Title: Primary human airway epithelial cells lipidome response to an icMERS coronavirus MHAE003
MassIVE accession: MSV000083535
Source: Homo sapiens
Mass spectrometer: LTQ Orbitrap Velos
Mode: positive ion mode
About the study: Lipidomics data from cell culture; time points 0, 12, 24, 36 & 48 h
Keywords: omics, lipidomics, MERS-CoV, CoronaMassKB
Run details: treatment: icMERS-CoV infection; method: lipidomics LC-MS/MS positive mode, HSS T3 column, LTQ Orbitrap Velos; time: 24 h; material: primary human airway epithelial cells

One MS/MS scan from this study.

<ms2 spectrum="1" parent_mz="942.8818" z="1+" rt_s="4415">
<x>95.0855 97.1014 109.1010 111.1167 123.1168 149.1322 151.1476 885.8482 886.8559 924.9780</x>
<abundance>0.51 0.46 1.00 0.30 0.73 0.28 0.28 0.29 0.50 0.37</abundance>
<assignment>"C7H11+" "C7H13+" "C8H13+" "C8H15+" "C9H15+" "C11H17+" "C11H19+" "C58H111NO4+•" "C58H112NO4+ (loss of C3H4O)" ""</assignment>
</ms2>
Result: Likely formula C61H115NO5 ([M+H]+, ion C61H116NO5+). This scan alone may not settle the call.
Ranked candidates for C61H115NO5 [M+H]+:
CCCCC=CCC=CCCCCCCCC(=O)OCCCCCCC=CCCCCCCCCCC(=O)NC(CO)C(O)CCCCCCCCCCCCCCCCCCCCCCC, p=0.03
CCCCCCC=CCC=CCCCCCCCC(=O)OCCCCCCCCCC=CCCCCCCCC(=O)NC(CO)C(O)CCCCCCCCCCCCCCCCCCCC, p=0.03
CCCCCC=CCC=CCCCCCCCC(=O)OCCCCCCC=CCCCCCCCCCC(=O)NC(CO)C(O)CCCCCCCCCCCCCCCCCCCCCC, p=0.03
CCCCCCC=CCC=CCCCCCCCC(=O)OCCCCCCC=CCCCCCCCCCC(=O)NC(CO)C(O)CCCCCCCCCCCCCCCCCCCCC, p=0.03
CCCCCCC=CCC=CCCCCCCCC(=O)OCCCCCCCCCCCC=CCCCCCCCC(=O)NC(CO)C(O)CCCCCCCCCCCCCCCCCC, p=0.03
not listed, p=0.85
